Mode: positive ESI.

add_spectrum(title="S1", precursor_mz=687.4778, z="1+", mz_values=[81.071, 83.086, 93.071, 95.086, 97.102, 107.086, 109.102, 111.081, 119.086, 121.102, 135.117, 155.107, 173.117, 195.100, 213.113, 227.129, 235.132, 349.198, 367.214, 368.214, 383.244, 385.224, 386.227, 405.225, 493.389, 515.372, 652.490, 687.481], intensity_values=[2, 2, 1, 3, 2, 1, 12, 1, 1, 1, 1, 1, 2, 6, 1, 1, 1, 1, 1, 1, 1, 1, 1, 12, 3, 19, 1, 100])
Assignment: Best ion formula, uncertain: C39H68NaO8+. Eluted at 675 s.
Peaks: m/z 687.481 C39H68NaO8+ precursor | m/z 515.372 C30H52NaO5+ (C9H16O3 lost) | m/z 493.389 C28H54NaO5+ (C11H14O3 lost) | m/z 405.225 C21H34NaO6+ | m/z 383.244 C21H35O6+ | m/z 235.132 C12H20NaO3+ | m/z 227.129 C12H19O4+ | m/z 213.113 C11H17O4+ | m/z 195.100 C9H16NaO3+ | m/z 173.117 C9H17O3+ | m/z 155.107 C9H15O2+ | m/z 121.102 C9H13+ | m/z 119.086 C9H11+ | m/z 111.081 C7H11O+ | m/z 109.102 C8H13+ | m/z 107.086 C8H11+ | m/z 97.102 C7H13+ | m/z 95.086 C7H11+ | m/z 83.086 C6H11+ | m/z 81.071 C6H9+

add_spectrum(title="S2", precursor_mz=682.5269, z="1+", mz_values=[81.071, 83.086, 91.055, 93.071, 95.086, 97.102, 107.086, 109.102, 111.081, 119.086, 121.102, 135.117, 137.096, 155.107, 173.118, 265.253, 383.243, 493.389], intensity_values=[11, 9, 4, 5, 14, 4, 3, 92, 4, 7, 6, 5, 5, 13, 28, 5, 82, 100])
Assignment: Best ion formula, uncertain: C39H72NO8+. Eluted at 677 s.
Peaks: m/z 493.389 C30H53O5+ (C9H19NO3 lost) | m/z 383.243 C21H35O6+ | m/z 265.253 C18H33O+ | m/z 173.118 C9H17O3+ | m/z 155.107 C9H15O2+ | m/z 137.096 C9H13O+ | m/z 135.117 C10H15+ | m/z 121.102 C9H13+ | m/z 119.086 C9H11+ | m/z 109.102 C8H13+ | m/z 97.102 C7H13+ | m/z 95.086 C7H11+ | m/z 93.071 C7H9+ | m/z 91.055 C7H7+ | m/z 83.086 C6H11+ | m/z 81.071 C6H9+

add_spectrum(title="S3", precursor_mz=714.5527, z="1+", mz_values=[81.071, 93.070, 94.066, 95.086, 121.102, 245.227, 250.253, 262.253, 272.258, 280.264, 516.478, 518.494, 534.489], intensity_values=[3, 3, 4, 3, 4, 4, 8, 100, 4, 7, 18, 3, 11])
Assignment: Tentatively the lipid HexCer 34:2;O3 (C40H75NO9, [M+H]+). Eluted at 678 s.
Peaks: m/z 534.489 C34H64NO3+ (C6H12O6 lost) | m/z 516.478 C34H62NO2+ (C6H14O7 lost) | m/z 280.264 C18H34NO+ | m/z 262.253 C18H32N+ | m/z 250.253 C17H32N+ | m/z 121.102 C9H13+

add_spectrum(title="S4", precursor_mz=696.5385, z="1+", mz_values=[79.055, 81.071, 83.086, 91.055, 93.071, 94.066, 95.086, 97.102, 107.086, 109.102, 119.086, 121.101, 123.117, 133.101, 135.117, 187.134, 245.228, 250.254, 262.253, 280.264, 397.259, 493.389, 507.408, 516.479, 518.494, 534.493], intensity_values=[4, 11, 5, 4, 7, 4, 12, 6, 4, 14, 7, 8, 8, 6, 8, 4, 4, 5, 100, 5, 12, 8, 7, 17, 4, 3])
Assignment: Tentatively the lipid HexCer 34:3;O2 (C40H73NO8, [M+H]+). Eluted at 678 s.
Peaks: m/z 516.479 C34H62NO2+ (C6H12O6 lost) | m/z 507.408 C31H55O5+ (C9H19NO3 lost) | m/z 493.389 C30H53O5+ | m/z 397.259 C22H37O6+ | m/z 280.264 C18H34NO+ | m/z 262.253 C18H32N+ | m/z 250.254 C17H32N+ | m/z 245.228 C18H29+ | m/z 187.134 C10H19O3+ | m/z 135.117 C10H15+ | m/z 133.101 C10H13+ | m/z 123.117 C9H15+ | m/z 121.101 C9H13+ | m/z 119.086 C9H11+ | m/z 109.102 C8H13+ | m/z 107.086 C8H11+ | m/z 97.102 C7H13+ | m/z 95.086 C7H11+ | m/z 94.066 C6H8N+ | m/z 93.071 C7H9+ | m/z 83.086 C6H11+ | m/z 81.071 C6H9+ | m/z 79.055 C6H7+

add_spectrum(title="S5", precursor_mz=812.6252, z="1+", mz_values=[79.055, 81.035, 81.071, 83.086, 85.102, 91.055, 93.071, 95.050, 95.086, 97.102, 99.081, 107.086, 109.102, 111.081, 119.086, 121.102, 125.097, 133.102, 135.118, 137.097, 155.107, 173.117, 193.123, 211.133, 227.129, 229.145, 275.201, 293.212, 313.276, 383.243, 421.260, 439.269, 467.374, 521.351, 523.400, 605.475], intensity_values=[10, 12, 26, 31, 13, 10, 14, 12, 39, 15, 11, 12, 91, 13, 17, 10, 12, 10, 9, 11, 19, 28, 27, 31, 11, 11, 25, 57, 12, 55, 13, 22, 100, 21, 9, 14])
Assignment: Fragments with one fitting formula: 155.107 C9H15O2+, 137.097 C9H13O+, 135.118 C10H15+, 133.102 C10H13+, 125.097 C8H13O+, 121.102 C9H13+, 119.086 C9H11+, 111.081 C7H11O+, 109.102 C8H13+, 107.086 C8H11+, 99.081 C6H11O+, 95.086 C7H11+, 83.086 C6H11+, 81.071 C6H9+. Eluted at 679 s.

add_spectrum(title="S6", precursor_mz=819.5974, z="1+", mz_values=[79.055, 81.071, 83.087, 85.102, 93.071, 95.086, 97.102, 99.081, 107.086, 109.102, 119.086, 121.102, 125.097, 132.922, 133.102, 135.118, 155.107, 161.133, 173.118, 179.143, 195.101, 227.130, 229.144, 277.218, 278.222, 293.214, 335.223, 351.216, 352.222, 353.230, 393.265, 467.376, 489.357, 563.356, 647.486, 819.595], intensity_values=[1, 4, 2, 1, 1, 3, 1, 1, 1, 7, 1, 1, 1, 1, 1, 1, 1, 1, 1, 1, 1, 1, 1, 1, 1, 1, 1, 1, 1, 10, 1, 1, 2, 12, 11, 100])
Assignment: Fragments with one fitting formula: 173.118 C9H17O3+, 161.133 C12H17+, 155.107 C9H15O2+, 133.102 C10H13+, 125.097 C8H13O+, 121.102 C9H13+, 119.086 C9H11+, 109.102 C8H13+, 107.086 C8H11+, 97.102 C7H13+, 95.086 C7H11+, 81.071 C6H9+. Eluted at 679 s.

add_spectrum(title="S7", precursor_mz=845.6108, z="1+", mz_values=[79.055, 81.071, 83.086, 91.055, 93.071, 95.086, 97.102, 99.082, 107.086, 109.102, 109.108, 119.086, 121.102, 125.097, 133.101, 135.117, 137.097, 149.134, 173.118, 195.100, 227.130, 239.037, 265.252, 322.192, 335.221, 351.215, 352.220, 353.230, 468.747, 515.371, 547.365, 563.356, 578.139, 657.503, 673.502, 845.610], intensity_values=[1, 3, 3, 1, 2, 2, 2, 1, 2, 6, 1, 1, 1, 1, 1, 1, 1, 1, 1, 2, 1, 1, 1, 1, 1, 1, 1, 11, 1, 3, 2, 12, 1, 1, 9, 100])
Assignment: Fragments with one fitting formula: 137.097 C9H13O+, 135.117 C10H15+, 133.101 C10H13+, 125.097 C8H13O+, 121.102 C9H13+, 119.086 C9H11+, 109.102 C8H13+, 107.086 C8H11+, 95.086 C7H11+. Eluted at 680 s.

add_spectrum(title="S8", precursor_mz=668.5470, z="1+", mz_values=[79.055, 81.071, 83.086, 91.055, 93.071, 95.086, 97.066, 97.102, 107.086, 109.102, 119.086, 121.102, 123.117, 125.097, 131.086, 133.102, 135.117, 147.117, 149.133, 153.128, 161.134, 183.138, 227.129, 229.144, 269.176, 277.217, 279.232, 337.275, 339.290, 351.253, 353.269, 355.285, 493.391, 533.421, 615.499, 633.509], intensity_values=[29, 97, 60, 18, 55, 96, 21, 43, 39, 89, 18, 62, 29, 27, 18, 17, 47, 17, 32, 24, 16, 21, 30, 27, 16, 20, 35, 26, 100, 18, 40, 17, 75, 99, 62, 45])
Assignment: Best ion formula, uncertain: C39H74NO7+. Eluted at 683 s.
Peaks: m/z 633.509 C39H69O6+ (H2O + NH3 lost) | m/z 615.499 C39H67O5+ (2 H2O + NH3 lost) | m/z 493.391 C30H53O5+ (C9H21NO2 lost) | m/z 355.285 C21H39O4+ | m/z 353.269 C21H37O4+ | m/z 339.290 C21H39O3+ | m/z 337.275 C21H37O3+ | m/z 277.217 C18H29O2+ | m/z 269.176 C15H25O4+ | m/z 229.144 C12H21O4+ | m/z 227.129 C12H19O4+ | m/z 183.138 C11H19O2+ | m/z 161.134 C12H17+ | m/z 153.128 C10H17O+ | m/z 149.133 C11H17+ | m/z 147.117 C11H15+ | m/z 135.117 C10H15+ | m/z 133.102 C10H13+ | m/z 131.086 C10H11+ | m/z 125.097 C8H13O+ | m/z 123.117 C9H15+ | m/z 121.102 C9H13+ | m/z 119.086 C9H11+ | m/z 109.102 C8H13+ | m/z 107.086 C8H11+ | m/z 97.102 C7H13+ | m/z 97.066 C6H9O+ | m/z 95.086 C7H11+ | m/z 93.071 C7H9+ | m/z 91.055 C7H7+ | m/z 83.086 C6H11+ | m/z 81.071 C6H9+ | m/z 79.055 C6H7+

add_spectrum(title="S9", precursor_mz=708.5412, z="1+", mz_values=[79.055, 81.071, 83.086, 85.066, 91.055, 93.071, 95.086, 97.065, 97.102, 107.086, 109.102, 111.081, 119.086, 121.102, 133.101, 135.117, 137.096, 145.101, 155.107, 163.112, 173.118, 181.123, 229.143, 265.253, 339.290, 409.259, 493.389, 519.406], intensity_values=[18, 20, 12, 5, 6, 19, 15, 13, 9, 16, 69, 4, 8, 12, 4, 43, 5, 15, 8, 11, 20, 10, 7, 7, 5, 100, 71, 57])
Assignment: Best ion formula, uncertain: C41H74NO8+. Eluted at 684 s.
Peaks: m/z 519.406 C32H55O5+ (C9H19NO3 lost) | m/z 493.389 C30H53O5+ | m/z 409.259 C23H37O6+ | m/z 339.290 C21H39O3+ | m/z 265.253 C18H33O+ | m/z 181.123 C11H17O2+ | m/z 173.118 C9H17O3+ | m/z 163.112 C11H15O+ | m/z 155.107 C9H15O2+ | m/z 145.101 C11H13+ | m/z 137.096 C9H13O+ | m/z 135.117 C10H15+ | m/z 133.101 C10H13+ | m/z 121.102 C9H13+ | m/z 119.086 C9H11+ | m/z 109.102 C8H13+ | m/z 107.086 C8H11+ | m/z 97.102 C7H13+ | m/z 97.065 C6H9O+ | m/z 95.086 C7H11+ | m/z 93.071 C7H9+ | m/z 91.055 C7H7+ | m/z 85.066 C5H9O+ | m/z 83.086 C6H11+ | m/z 81.071 C6H9+ | m/z 79.055 C6H7+

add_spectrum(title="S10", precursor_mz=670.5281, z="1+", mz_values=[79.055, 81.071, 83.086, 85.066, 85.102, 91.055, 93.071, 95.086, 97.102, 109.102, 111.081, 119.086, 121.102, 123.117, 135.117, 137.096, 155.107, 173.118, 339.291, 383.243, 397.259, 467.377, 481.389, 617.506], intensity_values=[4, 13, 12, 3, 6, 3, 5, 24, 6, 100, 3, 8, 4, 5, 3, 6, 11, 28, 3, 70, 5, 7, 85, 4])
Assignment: Fragments with one fitting formula: 173.118 C9H17O3+, 137.096 C9H13O+, 123.117 C9H15+, 119.086 C9H11+, 109.102 C8H13+, 97.102 C7H13+, 95.086 C7H11+, 93.071 C7H9+, 85.102 C6H13+, 83.086 C6H11+. Formula candidates: C38H72NO8+ (85% of fragment height). Eluted at 686 s.

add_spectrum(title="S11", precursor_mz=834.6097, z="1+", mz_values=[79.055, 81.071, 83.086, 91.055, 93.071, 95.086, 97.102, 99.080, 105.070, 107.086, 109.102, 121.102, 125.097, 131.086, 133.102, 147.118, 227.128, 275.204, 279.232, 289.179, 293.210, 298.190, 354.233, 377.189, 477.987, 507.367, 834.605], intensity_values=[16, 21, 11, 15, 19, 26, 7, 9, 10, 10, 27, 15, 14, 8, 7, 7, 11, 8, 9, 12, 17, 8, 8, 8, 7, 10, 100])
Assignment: Fragments with one fitting formula: 147.118 C11H15+, 133.102 C10H13+, 131.086 C10H11+, 125.097 C8H13O+, 121.102 C9H13+, 109.102 C8H13+, 107.086 C8H11+, 105.070 C8H9+, 99.080 C6H11O+, 97.102 C7H13+, 95.086 C7H11+, 93.071 C7H9+, 91.055 C7H7+, 83.086 C6H11+, 81.071 C6H9+, 79.055 C6H7+. Often a marker: 91.055 (benzyl or tropylium); isomers are possible. Eluted at 690 s.

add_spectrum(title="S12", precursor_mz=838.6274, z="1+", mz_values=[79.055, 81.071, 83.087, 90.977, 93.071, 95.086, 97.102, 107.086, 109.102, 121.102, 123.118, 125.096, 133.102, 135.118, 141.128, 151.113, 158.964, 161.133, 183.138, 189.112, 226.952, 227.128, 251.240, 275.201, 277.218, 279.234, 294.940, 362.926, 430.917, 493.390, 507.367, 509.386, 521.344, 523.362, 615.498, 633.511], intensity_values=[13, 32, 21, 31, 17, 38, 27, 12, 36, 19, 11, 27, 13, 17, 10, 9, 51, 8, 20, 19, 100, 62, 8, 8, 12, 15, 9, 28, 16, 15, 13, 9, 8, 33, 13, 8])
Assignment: Fragments with one fitting formula: 161.133 C12H17+, 151.113 C10H15O+, 135.118 C10H15+, 133.102 C10H13+, 125.096 C8H13O+, 121.102 C9H13+, 109.102 C8H13+, 107.086 C8H11+, 97.102 C7H13+, 95.086 C7H11+, 81.071 C6H9+. Eluted at 694 s.

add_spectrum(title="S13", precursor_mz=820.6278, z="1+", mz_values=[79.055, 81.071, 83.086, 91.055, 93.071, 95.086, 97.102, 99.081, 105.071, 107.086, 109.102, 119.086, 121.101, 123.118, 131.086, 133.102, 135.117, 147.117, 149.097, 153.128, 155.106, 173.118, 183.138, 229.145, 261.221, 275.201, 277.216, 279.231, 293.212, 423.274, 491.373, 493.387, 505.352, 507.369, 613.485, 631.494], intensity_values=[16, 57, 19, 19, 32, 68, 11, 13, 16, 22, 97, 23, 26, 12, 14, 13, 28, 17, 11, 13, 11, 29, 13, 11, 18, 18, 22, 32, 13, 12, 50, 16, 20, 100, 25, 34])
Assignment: Fragments with one fitting formula: 173.118 C9H17O3+, 153.128 C10H17O+, 149.097 C10H13O+, 147.117 C11H15+, 135.117 C10H15+, 133.102 C10H13+, 131.086 C10H11+, 123.118 C9H15+, 121.101 C9H13+, 119.086 C9H11+, 109.102 C8H13+, 107.086 C8H11+, 105.071 C8H9+, 99.081 C6H11O+, 97.102 C7H13+, 95.086 C7H11+, 93.071 C7H9+, 91.055 C7H7+, 83.086 C6H11+, 81.071 C6H9+, 79.055 C6H7+. Often a marker: 91.055 (benzyl or tropylium); isomers are possible. Eluted at 695 s.

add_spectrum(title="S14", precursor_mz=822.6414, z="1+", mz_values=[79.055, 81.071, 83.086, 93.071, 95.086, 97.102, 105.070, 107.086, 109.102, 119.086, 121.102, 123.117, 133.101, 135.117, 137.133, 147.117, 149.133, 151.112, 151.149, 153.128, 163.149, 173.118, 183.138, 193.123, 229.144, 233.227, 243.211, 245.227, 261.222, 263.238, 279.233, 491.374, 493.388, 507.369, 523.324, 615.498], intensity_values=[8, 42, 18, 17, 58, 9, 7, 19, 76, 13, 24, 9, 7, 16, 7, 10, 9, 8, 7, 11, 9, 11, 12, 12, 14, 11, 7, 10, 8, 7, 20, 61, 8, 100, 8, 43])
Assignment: Fragments with one fitting formula: 173.118 C9H17O3+, 163.149 C12H19+, 153.128 C10H17O+, 151.149 C11H19+, 151.112 C10H15O+, 149.133 C11H17+, 147.117 C11H15+, 137.133 C10H17+, 135.117 C10H15+, 133.101 C10H13+, 123.117 C9H15+, 121.102 C9H13+, 119.086 C9H11+, 109.102 C8H13+, 107.086 C8H11+, 105.070 C8H9+, 95.086 C7H11+, 93.071 C7H9+, 83.086 C6H11+, 81.071 C6H9+. Eluted at 696 s.

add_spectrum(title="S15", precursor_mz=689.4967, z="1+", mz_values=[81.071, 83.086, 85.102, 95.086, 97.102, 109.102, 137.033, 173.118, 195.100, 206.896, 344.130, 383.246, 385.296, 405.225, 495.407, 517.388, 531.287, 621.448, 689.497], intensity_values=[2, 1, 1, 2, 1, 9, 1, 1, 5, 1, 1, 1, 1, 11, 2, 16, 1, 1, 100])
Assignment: Best ion formula, uncertain: C39H70NaO8+. Eluted at 698 s.
Peaks: m/z 689.497 C39H70NaO8+ precursor | m/z 517.388 C30H54NaO5+ (C9H16O3 lost) | m/z 495.407 C30H55O5+ (C9H15NaO3 lost) | m/z 405.225 C21H34NaO6+ | m/z 385.296 C22H41O5+ | m/z 195.100 C9H16NaO3+ | m/z 173.118 C9H17O3+ | m/z 109.102 C8H13+ | m/z 97.102 C7H13+ | m/z 95.086 C7H11+ | m/z 85.102 C6H13+ | m/z 83.086 C6H11+ | m/z 81.071 C6H9+

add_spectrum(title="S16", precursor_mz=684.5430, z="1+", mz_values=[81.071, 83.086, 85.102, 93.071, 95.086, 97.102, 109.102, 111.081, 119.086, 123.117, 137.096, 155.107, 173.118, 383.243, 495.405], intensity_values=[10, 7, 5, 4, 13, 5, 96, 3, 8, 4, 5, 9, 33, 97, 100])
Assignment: Best ion formula, uncertain: C39H74NO8+. Eluted at 698 s.
Peaks: m/z 495.405 C30H55O5+ (C9H19NO3 lost) | m/z 383.243 C21H35O6+ | m/z 173.118 C9H17O3+ | m/z 155.107 C9H15O2+ | m/z 137.096 C9H13O+ | m/z 119.086 C9H11+ | m/z 109.102 C8H13+ | m/z 97.102 C7H13+ | m/z 95.086 C7H11+ | m/z 85.102 C6H13+ | m/z 83.086 C6H11+ | m/z 81.071 C6H9+

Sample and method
Organism or sample type: Mus musculus
Acquired on: Q Exactive
Health: healthy
Material: feces
Method: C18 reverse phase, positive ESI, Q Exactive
Extract: methanol-water (4:1)
Study: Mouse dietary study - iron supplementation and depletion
